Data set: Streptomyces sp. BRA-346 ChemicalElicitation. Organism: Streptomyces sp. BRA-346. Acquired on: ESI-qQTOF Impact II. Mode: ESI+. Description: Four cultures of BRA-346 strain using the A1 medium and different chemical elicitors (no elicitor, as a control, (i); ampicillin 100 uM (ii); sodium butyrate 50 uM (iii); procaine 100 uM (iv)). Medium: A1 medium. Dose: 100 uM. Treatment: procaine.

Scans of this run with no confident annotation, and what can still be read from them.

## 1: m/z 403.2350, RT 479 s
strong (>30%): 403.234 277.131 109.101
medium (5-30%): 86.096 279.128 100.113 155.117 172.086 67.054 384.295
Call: By mass alone: 109.101 C8H13+, 100.113 C6H14N+, 86.096 C5H12N+, 67.054 C5H7+. Commonly read as 86.096 (leucine or isoleucine immonium), though other structures fit. Formula: undetermined. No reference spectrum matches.

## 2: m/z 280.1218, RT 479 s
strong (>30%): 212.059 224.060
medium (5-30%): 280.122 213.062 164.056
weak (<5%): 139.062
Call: Ion formula probably C12H18N5OS+.
Fragment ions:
139.062 C5H7N4O+
164.056 C6H6N5O+
212.059 C7H10N5OS+
224.060 C8H10N5OS+
280.122 C12H18N5OS+ precursor

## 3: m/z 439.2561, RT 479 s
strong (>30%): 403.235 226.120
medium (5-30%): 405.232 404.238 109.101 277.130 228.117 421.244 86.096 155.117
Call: Mass differences fit 2 H2O to 403.235. By mass alone: 109.101 C8H13+, 86.096 C5H12N+. Formula: undetermined. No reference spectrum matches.

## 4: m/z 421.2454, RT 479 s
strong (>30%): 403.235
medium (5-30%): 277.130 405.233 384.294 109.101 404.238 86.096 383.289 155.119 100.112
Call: Mass differences fit H2O to 403.235. By mass alone: 109.101 C8H13+, 100.112 C6H14N+, 86.096 C5H12N+. Formula: undetermined. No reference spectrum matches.

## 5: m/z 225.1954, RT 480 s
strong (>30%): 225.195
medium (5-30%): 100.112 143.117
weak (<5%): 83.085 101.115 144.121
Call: Tentatively Dicyclohexylurea, O=C(NC1CCCCC1)NC1CCCCC1 (C13H24N2O, [M+H]+). Likely class: Organic carbonic acids and derivatives.
Fragment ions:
83.085 C6H11+
100.112 C6H14N+
143.117 C7H15N2O+
225.195 C13H25N2O+ precursor
Structure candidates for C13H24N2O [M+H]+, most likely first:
Dicyclohexylurea, O=C(NC1CCCCC1)NC1CCCCC1 (0.54)
something else (0.46)

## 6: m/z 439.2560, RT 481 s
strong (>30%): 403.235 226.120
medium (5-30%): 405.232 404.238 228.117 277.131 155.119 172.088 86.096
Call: Ion formula probably C21H40KN2O5+. This ion alone may not settle the call.
Fragment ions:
86.096 C5H12N+
155.119 C8H15N2O+
226.120 C10H21KNO2+
277.131 C13H22KN2O2+
403.235 C21H36KN2O3+

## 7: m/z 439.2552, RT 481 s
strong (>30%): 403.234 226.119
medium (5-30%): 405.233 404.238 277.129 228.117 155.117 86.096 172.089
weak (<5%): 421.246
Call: Ion formula probably C21H40KN2O5+. This ion alone may not settle the call.
Fragment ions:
86.096 C5H12N+
155.117 C8H15N2O+
226.119 C10H21KNO2+
277.129 C13H22KN2O2+
403.234 C21H36KN2O3+
421.246 C21H38KN2O4+

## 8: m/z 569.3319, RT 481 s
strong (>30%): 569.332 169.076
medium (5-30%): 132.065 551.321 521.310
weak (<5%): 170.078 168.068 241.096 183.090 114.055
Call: Mass differences fit H2O to 551.321. By mass alone: 132.065 C5H10NO3+, 114.055 C5H8NO2+. Formula candidates: C31H45N4O6+ (score 0.19, explains 93%). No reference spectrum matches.
